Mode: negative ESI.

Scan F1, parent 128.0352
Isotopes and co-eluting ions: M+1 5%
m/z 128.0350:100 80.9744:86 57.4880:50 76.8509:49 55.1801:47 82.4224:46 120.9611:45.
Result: The ion is C5H6NO3-. This ion alone may not settle the call. Much of the strong signal is not assigned to this ion. It comes off at 49 s. Energy setting: 35.

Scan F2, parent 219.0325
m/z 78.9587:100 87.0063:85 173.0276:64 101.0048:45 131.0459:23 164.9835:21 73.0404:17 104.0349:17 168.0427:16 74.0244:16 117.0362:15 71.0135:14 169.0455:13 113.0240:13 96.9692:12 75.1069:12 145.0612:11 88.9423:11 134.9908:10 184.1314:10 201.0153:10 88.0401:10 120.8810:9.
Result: Precursor loses CH2O2 to 173.0276. No confident formula. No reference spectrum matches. The spectrum may be mixed. It comes off at 45 s. Energy setting: 35.

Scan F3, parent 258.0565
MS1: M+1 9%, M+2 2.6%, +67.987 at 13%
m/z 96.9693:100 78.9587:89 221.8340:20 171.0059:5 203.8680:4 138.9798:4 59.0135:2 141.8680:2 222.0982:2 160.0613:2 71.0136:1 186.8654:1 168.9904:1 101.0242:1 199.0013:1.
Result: [M+Cl]- of C8H15NO6; a weak lead is N-acetylglucosamine, CC(=O)NC1C(O)OC(CO)C(O)C1O or something close to it. Likely class: Organooxygen compounds. What was isolated is the M+2 isotope of that ion. It comes off at 50 s. Energy setting: 35.

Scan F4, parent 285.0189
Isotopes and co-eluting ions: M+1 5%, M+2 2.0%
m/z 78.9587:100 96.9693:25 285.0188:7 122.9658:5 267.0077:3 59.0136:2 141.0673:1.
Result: Reads as inorganic or metal-containing ion. It comes off at 47 s. Energy setting: 35.

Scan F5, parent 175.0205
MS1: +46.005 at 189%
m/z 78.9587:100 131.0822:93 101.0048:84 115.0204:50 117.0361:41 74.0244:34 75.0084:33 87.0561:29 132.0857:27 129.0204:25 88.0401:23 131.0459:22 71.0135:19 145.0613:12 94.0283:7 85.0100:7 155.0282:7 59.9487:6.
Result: No confident formula. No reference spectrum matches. It comes off at 44 s. Energy setting: 35.

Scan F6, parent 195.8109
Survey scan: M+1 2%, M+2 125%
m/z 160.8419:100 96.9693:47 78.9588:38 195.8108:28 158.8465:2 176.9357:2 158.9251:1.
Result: Reads as inorganic or metal-containing ion. It comes off at 49 s. Energy setting: 35.

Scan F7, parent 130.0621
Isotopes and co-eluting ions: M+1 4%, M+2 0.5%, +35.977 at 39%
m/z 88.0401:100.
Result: Likely formula C4H9N3O2 ([M-H]-, ion C4H8N3O2-). This scan alone may not settle the call. It comes off at 49 s. Energy setting: 35.
Structure candidates for C4H9N3O2 [M-H]-, most likely first: Creatine, CN(CC(=O)O)C(=N)N: 0.32 | not listed: 0.68
Assigned peaks: 88.0401 = C3H6NO2- loss of CH2N2

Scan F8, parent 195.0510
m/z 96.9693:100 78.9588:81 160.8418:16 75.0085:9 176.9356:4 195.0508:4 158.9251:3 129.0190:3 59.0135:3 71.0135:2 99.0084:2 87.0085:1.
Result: The ion is C6H11O7-. This scan alone may not settle the call. Much of the strong signal is not assigned to this ion. The spectrum may be mixed. It comes off at 47 s. Energy setting: 35.

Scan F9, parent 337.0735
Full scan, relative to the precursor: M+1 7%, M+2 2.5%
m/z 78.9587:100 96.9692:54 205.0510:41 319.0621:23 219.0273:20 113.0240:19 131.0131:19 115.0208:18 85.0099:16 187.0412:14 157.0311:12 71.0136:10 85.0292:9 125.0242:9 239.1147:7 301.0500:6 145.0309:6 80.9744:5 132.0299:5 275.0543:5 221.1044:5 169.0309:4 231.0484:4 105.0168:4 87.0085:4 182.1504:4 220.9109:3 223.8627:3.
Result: Precursor loses H2O to 319.0621. No confident formula. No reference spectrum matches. It comes off at 45 s. Energy setting: 35.

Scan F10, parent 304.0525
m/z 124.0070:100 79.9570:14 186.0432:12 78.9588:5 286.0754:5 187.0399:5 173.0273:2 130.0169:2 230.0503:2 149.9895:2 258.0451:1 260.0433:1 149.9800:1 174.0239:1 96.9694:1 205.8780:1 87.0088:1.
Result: Tentative formulas, best first: C11H15ClN3O3S-, score 0.18; C10H15N3O4PS-, score 0.11. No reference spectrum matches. It comes off at 45 s. Energy setting: 35.

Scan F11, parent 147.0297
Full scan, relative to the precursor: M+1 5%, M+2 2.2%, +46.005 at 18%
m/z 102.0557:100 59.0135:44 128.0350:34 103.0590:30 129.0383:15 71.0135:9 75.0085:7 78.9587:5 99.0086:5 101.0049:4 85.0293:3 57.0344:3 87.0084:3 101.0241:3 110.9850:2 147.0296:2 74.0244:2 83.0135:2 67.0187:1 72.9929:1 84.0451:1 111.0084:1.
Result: The ion is C5H7O5-. Much of the strong signal is not assigned to this ion. It comes off at 46 s. Energy setting: 35.

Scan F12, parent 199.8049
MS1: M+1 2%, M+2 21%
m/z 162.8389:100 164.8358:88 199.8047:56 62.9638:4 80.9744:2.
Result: Reads as inorganic or metal-containing ion. It comes off at 50 s. Energy setting: 35.

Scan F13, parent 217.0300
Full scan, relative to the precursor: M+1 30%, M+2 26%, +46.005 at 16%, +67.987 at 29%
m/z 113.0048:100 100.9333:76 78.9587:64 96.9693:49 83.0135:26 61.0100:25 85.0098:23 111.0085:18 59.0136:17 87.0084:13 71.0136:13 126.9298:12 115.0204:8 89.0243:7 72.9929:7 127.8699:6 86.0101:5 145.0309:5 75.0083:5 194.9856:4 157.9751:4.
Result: Tentative composition C5H12O7P-. What was isolated is the M+2 isotope of that ion. It comes off at 46 s. Energy setting: 35.

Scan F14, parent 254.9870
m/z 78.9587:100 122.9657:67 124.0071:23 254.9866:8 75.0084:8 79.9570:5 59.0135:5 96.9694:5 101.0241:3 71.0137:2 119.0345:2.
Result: Reads as inorganic or metal-containing ion. It comes off at 45 s. Energy setting: 35.

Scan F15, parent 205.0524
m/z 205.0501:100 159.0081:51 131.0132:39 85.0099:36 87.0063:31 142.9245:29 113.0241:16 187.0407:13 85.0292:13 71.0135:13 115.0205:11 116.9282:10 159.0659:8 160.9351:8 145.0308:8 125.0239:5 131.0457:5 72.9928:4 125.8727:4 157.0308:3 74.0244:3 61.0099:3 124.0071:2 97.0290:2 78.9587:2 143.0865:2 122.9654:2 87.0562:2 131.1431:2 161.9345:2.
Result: Tentative composition C11H9O4-. The spectrum may be mixed. It comes off at 45 s. Energy setting: 35.

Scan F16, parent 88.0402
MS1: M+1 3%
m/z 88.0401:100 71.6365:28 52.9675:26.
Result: Tentative composition C3H6NO2-. Possibly formed in the source. It comes off at 50 s. Energy setting: 35.

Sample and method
Species: Homo sapiens
Instrument: Thermo Fusion Tribrid Orbitrap
Study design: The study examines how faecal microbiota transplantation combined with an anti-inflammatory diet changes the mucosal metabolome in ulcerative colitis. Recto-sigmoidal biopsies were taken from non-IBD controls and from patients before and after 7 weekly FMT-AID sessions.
Run details: clinical group: ulcerative colitis; material: colon biopsy; treatment: after FMT-AID; sample source: Biopsy; chromatography: Reversed phase; ACQUITY UPLC CSH C18 (100 x 1 mm, 1.7 um)
Data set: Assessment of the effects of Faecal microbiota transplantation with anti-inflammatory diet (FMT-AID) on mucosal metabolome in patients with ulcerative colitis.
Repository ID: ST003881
